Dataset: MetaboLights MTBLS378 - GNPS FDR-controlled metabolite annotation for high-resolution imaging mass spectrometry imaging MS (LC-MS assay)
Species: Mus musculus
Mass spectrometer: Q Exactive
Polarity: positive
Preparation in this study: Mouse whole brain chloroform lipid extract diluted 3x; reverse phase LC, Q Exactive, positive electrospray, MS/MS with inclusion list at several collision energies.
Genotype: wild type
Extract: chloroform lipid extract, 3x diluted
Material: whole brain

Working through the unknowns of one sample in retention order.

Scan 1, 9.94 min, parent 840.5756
(184.0735,52),
(251.1131,5) (C10H19O7+),
(628.1105,6),
(655.5671,100) (C43H75O4+ (loss of C3H8NO6P))
Annotation?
Probably PS 40:4, C46H82NO10P, as [M+H]+.

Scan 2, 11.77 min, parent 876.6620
(71.0864,22) (C5H11+),
(73.0657,15),
(85.1016,18) (C6H13+),
(87.0448,5) (C4H7O2+),
(89.0604,100) (C4H9O2+),
(101.0966,23) (C6H13O+),
(111.1176,5) (C8H15+),
(117.0914,39) (C6H13O2+),
(133.0861,48) (C6H13O3+),
(145.1223,62) (C8H17O2+),
(161.1179,14) (C8H17O3+),
(177.1125,26) (C8H17O4+),
(184.0735,28),
(189.1487,31) (C10H21O3+),
(213.2218,6) (C14H29O+),
(221.1396,10),
(257.2477,25) (C16H33O2+),
(301.2747,17),
(876.6629,68) (C44H94NO15+ (precursor))
Which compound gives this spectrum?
Tentative composition C44H94NO15+.
Possible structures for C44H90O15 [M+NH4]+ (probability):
0.49 CCCCCCCCCCCCCCCCOCCOCCOCCOCCOCCOCCOCCOCCOCCOCCOCCOCCOCCOCCO
0.51 not listed

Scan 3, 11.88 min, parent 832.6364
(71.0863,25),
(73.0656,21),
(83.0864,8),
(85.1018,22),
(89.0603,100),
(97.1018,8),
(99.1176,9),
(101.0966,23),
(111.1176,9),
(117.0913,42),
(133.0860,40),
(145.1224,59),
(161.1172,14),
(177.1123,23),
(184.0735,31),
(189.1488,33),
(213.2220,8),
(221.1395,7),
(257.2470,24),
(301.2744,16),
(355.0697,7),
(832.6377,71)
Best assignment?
Low-mass fragments fit 161.1172 C8H17O3+, 145.1224 C8H17O2+, 133.0860 C6H13O3+, 117.0913 C6H13O2+. Possible markers: 133.0860 (polyethylene glycol unit).

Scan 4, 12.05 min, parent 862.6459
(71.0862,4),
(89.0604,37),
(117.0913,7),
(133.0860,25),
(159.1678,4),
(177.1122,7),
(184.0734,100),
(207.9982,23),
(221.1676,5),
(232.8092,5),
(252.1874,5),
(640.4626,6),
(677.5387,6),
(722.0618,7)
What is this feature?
Low-mass fragments fit 133.0860 C6H13O3+, 117.0913 C6H13O2+. Possible markers: 133.0860 (polyethylene glycol unit).

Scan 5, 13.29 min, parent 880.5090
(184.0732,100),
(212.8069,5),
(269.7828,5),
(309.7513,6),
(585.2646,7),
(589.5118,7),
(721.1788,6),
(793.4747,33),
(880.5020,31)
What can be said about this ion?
Tentative composition C48H76NNaO10P+.

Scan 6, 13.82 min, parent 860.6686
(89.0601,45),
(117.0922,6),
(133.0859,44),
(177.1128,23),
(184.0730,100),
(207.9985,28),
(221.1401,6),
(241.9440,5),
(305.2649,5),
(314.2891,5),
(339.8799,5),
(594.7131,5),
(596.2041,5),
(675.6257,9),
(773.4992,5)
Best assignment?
Low-mass fragments fit 133.0859 C6H13O3+, 89.0601 C4H9O2+. Possible markers: 133.0859 (polyethylene glycol unit), 89.0601 (polyethylene glycol unit).

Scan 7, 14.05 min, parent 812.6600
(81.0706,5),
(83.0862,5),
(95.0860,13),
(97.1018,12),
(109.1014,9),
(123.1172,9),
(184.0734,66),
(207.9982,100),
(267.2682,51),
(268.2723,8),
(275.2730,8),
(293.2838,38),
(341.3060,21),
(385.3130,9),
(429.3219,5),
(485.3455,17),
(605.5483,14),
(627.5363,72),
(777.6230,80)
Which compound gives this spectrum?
Mass differences fit H2O + NH3 to 777.6230. Low-mass fragments fit 123.1172 C9H15+, 109.1014 C8H13+.

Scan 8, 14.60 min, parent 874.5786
(184.0734,100),
(658.8453,4),
(689.6438,19) (C45H85O4+ (loss of CNO8P))
Best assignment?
Ion C46H85NO12P+, likely [M+H]+ of C46H84NO12P; structure open.

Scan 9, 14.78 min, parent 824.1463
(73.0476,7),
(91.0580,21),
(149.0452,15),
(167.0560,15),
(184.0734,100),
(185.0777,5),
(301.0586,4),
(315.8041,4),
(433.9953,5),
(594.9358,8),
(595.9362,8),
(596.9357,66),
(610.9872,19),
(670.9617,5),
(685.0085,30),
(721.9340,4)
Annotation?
Low-mass fragments fit 167.0560 C6H7N4O2+, 149.0452 C6H5N4O+.

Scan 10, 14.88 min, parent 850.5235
(78.0061,6),
(184.0732,79),
(316.8775,6),
(524.4813,7) (C36H62NO+),
(602.3950,7) (C35H57NO5P+),
(665.5155,100) (C39H72NO5P+•),
(674.7476,8)
Which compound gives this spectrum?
Tentative composition C46H77NO11P+.

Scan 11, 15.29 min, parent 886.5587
(184.0733,15),
(385.2734,87) (C25H37O3+),
(387.2893,100) (C25H39O3+)
Annotation?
Ion C50H81NO10P+, likely [M+NH4]+ of C50H77O10P; structure open.

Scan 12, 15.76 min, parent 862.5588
(184.0735,18),
(207.9988,14),
(361.2739,77) (C23H37O3+),
(363.2882,5) (C23H39O3+),
(387.2894,100) (C25H39O3+)
Identity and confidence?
Ion C48H81NO10P+, likely [M+H]+ of C48H80NO10P; structure open.

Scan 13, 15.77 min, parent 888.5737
(184.0737,11),
(385.2734,98) (C25H37O3+),
(389.3048,100) (C25H41O3+)
What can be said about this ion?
Tentative composition C50H83NO10P+.

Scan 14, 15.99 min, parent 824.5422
(184.0734,100),
(635.5013,13),
(649.5159,11) (C36H74O7P+ (loss of C9H5NO3))
Annotation?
Tentative composition C45H79NO10P+.

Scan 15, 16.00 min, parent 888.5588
(184.0738,11),
(325.2749,22) (C23H35N+•),
(611.5031,100) (C40H67O4+)
Annotation?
Tentative composition C46H83NO13P+.

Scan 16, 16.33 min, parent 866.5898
(184.0733,81),
(339.2898,10) (C21H39O3+),
(623.5057,16),
(649.5188,100) (C43H69O4+)
Annotation?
Tentative composition C48H85NO10P+.

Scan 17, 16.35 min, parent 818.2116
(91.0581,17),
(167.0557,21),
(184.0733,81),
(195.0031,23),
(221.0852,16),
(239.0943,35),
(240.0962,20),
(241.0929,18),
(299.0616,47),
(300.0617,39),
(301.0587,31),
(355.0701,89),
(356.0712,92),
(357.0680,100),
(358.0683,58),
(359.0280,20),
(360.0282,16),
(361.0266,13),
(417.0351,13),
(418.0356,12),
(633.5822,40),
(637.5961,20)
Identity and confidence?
Low-mass fragments fit 167.0557 C6H7N4O2+.

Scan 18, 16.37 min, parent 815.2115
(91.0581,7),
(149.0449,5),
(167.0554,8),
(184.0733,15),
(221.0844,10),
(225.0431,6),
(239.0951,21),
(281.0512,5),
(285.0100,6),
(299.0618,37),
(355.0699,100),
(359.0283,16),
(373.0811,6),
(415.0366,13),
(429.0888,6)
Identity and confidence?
Likely siloxane background ion.

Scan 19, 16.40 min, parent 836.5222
(649.5193,15) (C43H69O4+ (loss of C6H6NO4P)),
(695.5037,6) (C47H67O4+ (loss of C2H8NO4P)),
(696.5074,10),
(697.5105,100)
Best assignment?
Tentative composition C49H75NO8P+.

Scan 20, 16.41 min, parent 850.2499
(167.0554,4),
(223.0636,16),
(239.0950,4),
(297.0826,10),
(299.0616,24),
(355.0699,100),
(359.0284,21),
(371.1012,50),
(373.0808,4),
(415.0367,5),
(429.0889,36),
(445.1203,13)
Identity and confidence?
Likely siloxane background ion.

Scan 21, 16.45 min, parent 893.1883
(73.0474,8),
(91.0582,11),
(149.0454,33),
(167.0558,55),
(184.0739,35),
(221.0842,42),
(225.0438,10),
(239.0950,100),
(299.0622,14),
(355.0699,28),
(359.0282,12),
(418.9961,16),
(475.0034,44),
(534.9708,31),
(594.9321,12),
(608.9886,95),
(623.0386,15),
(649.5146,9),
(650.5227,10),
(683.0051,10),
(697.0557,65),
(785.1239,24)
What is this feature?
Low-mass fragments fit 167.0558 C6H7N4O2+, 149.0454 C6H5N4O+.

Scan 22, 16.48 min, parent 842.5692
(184.0733,75),
(313.2731,27) (C19H37O3+),
(599.5034,100) (C39H67O4+),
(600.5066,16),
(625.5142,10),
(657.5707,10),
(673.5071,5)
What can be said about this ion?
Tentative composition C49H81NO8P+.
